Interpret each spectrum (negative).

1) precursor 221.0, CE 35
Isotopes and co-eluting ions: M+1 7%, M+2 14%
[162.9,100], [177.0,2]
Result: The ion is C8H5Cl2O3-. The selected precursor is its M+2 isotope peak. It comes off at 44.5 min.

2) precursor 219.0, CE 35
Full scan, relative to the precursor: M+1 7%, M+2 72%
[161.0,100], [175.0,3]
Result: The ion is C8H5Cl2O3-. It comes off at 44.6 min.

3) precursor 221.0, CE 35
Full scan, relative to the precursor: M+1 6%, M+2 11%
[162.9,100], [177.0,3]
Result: The ion is C8H5Cl2O3-. The selected precursor is its M+2 isotope peak. It comes off at 44.6 min.

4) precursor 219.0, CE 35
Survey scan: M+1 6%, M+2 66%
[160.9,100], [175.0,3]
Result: The ion is C8H5Cl2O3-. A better scan would help confirm this. It comes off at 44.6 min.

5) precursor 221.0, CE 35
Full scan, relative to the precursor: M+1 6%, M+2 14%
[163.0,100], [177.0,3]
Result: The ion is C8H5Cl2O3-. The selected precursor is its M+2 isotope peak. It comes off at 44.6 min.

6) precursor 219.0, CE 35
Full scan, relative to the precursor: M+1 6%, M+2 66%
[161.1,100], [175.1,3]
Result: Best ion formula, uncertain: C8H5Cl2O3-. A better scan would help confirm this. It comes off at 44.6 min.

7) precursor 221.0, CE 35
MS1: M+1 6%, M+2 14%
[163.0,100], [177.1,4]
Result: The ion is C8H5Cl2O3-. The selected precursor is its M+2 isotope peak. It comes off at 44.6 min.

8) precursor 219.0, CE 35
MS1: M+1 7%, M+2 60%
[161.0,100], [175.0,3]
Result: [M-H]- of C8H6Cl2O3; best candidate, uncertain: 2,4-Dichlorophenoxyacetic acid, O=C(O)COc1ccc(Cl)cc1Cl. It comes off at 44.6 min.
Candidates for C8H6Cl2O3 [M-H]-, with the chance of each: 2,4-Dichlorophenoxyacetic acid, O=C(O)COc1ccc(Cl)cc1Cl 58%; other 42%

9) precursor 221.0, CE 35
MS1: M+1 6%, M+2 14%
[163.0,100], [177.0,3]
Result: Best ion formula, uncertain: C8H5Cl2O3-. The selected precursor is its M+2 isotope peak. It comes off at 44.7 min.

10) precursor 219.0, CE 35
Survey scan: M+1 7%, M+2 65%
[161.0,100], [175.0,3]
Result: Tentatively 2,4-Dichlorophenoxyacetic acid, O=C(O)COc1ccc(Cl)cc1Cl or a related isomer (C8H6Cl2O3, [M-H]-). Class: Benzene and substituted derivatives. It comes off at 44.7 min.
Candidates for C8H6Cl2O3 [M-H]-, with the chance of each: 2,4-Dichlorophenoxyacetic acid, O=C(O)COc1ccc(Cl)cc1Cl 31%; other 69%

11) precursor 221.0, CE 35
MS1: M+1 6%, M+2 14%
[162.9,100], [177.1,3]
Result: Best ion formula, uncertain: C8H5Cl2O3-. The selected precursor is its M+2 isotope peak. It comes off at 44.7 min.

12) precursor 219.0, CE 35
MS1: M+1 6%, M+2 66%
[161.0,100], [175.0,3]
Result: The ion is C8H5Cl2O3-. It comes off at 44.7 min.

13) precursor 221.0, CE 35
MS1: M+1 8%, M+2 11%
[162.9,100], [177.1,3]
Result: The ion is C8H5Cl2O3-. The selected precursor is its M+2 isotope peak. It comes off at 44.7 min.

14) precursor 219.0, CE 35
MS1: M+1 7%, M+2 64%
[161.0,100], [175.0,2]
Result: Tentatively 2,4-Dichlorophenoxyacetic acid, O=C(O)COc1ccc(Cl)cc1Cl or a related isomer (C8H6Cl2O3, [M-H]-). Class: Benzene and substituted derivatives. It comes off at 44.7 min.
Candidates for C8H6Cl2O3 [M-H]-, with the chance of each: 2,4-Dichlorophenoxyacetic acid, O=C(O)COc1ccc(Cl)cc1Cl 47%; 3,4-dichlorophenoxyacetic acid, O=C(O)COc1ccc(Cl)c(Cl)c1 4%; other 49%

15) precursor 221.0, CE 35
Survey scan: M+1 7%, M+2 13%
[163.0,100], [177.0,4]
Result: The ion is C8H5Cl2O3-. The selected precursor is its M+2 isotope peak. It comes off at 44.7 min.

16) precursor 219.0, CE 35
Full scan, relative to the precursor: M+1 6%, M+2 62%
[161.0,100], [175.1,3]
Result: The ion is C8H5Cl2O3-. A better scan would help confirm this. It comes off at 44.8 min.

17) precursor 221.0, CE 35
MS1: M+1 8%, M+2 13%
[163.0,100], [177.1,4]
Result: Best ion formula, uncertain: C8H5Cl2O3-. The selected precursor is its M+2 isotope peak. It comes off at 44.8 min.

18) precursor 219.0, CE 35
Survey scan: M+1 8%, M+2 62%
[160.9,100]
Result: Best ion formula, uncertain: C8H5Cl2O3-. A better scan would help confirm this. It comes off at 44.8 min.

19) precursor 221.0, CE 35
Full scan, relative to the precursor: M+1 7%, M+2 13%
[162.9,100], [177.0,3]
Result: The ion is C8H5Cl2O3-. The selected precursor is its M+2 isotope peak. It comes off at 44.8 min.

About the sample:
Listed for the study as a whole: Jatropha curcas, blank sample
Instrument: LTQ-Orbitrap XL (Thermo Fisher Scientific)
Run details: organism: Jatropha curcas; isolate: KDRI2022_SE15_JC0004; dev stage: stage 4; tissue: fruit
Title: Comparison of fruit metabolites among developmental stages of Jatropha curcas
